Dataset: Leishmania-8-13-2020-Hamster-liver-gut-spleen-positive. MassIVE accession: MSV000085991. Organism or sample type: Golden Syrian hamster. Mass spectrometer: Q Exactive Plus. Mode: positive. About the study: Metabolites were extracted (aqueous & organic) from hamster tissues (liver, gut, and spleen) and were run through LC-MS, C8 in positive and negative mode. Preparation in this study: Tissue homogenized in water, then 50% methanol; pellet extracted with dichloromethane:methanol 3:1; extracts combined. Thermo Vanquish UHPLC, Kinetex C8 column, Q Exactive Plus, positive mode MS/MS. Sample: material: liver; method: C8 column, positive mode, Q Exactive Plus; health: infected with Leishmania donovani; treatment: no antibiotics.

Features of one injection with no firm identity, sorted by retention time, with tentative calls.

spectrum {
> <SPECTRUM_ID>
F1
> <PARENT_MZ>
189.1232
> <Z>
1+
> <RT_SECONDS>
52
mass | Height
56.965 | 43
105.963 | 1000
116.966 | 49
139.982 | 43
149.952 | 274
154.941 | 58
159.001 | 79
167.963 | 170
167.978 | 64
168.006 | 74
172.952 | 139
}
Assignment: Composition C8H17N2O3+; not identified further. This scan alone may not settle the call. Much of the strong signal is not assigned to this ion.

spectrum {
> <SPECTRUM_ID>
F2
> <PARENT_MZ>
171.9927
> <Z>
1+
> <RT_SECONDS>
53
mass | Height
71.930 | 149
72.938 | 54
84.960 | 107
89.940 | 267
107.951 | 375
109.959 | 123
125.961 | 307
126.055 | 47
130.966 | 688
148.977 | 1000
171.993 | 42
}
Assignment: Reads as inorganic or metal-containing ion.

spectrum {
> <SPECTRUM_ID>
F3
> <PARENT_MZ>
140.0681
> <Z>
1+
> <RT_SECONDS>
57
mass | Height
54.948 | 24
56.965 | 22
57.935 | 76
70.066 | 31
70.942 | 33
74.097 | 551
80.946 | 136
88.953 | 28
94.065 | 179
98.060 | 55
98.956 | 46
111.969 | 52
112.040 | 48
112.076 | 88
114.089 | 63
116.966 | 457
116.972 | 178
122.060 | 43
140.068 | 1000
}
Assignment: Reads as inorganic or metal-containing ion. This scan alone may not settle the call.

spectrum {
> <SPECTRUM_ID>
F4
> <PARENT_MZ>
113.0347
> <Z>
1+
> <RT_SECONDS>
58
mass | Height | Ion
67.055 | 26 | 
69.034 | 15 | 
70.029 | 339 | C3H4NO+ (HNCO lost)
70.066 | 18 | 
90.001 | 17 | 
95.024 | 34 | C4H3N2O+ (H2O lost)
95.050 | 14 | 
96.008 | 212 | C4H2NO2+ (NH3 lost)
96.045 | 18 | 
99.006 | 14 | 
113.035 | 1000 | C4H5N2O2+ (precursor)
}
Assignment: [M+H]+ of C4H4N2O2; best candidate, uncertain: Uracil, O=c1cc[nH]c(=O)[nH]1. Class: Diazines.
Ranked candidates for C4H4N2O2 [M+H]+: 0.66 Uracil, O=c1cc[nH]c(=O)[nH]1; 0.34 other

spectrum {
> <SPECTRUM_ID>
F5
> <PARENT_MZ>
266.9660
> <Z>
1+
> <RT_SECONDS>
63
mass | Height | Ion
82.990 | 47 | H4O3P+
98.984 | 353 | H4O4P+
122.984 | 45 | C2H4O4P+
140.995 | 1000 | C2H6O5P+
168.989 | 614 | C3H6O6P+ (H3PO4 lost)
192.911 | 41 | 
220.905 | 68 | 
266.966 | 77 | C3H9O10P2+ (precursor)
}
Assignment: Tentatively 2,3-Bisphosphoglyceric acid, O=C(O)C(COP(=O)(O)O)OP(=O)(O)O or a related isomer (C3H8O10P2, [M+H]+).
Ranked candidates for C3H8O10P2 [M+H]+: 0.48 2,3-Bisphosphoglyceric acid, O=C(O)C(COP(=O)(O)O)OP(=O)(O)O; 0.09 1,3-Bisphosphoglyceric acid, O=C(OP(=O)(O)O)C(O)COP(=O)(O)O; 0.03 (1,2-dihydroxy-3-oxo-3-phosphonooxypropyl)phosphonic acid, O=C(OP(=O)(O)O)C(O)C(O)P(=O)(O)O; 0.40 other

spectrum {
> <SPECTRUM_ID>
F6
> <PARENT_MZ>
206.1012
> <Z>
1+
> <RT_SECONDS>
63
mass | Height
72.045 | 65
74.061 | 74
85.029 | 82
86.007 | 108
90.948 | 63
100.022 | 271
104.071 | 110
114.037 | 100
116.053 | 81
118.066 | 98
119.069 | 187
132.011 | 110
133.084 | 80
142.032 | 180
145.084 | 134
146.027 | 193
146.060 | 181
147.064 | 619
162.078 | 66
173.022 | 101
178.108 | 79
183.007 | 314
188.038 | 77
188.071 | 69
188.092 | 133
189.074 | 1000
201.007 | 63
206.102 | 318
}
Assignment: Precursor loses H2O to 188.092. Fragments with one fitting formula: 118.066 C8H8N+, 104.071 C4H10NO2+, 85.029 C4H5O2+, 74.061 C3H8NO+, 72.045 C3H6NO+.

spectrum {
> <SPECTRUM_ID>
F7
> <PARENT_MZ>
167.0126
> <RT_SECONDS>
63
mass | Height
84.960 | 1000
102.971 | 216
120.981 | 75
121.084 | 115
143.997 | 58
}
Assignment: Reads as inorganic or metal-containing ion.

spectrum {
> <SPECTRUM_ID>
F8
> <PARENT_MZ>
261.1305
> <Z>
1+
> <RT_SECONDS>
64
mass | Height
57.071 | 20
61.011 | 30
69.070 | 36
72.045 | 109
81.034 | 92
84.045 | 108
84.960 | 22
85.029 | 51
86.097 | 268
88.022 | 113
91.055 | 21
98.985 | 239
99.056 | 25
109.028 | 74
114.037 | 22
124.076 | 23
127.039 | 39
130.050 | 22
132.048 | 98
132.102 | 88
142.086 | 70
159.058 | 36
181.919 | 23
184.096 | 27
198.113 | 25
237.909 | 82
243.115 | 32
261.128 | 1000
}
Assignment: Fragments with one fitting formula: 91.055 C7H7+, 81.034 C5H5O+, 69.070 C5H9+, 57.071 C4H9+.
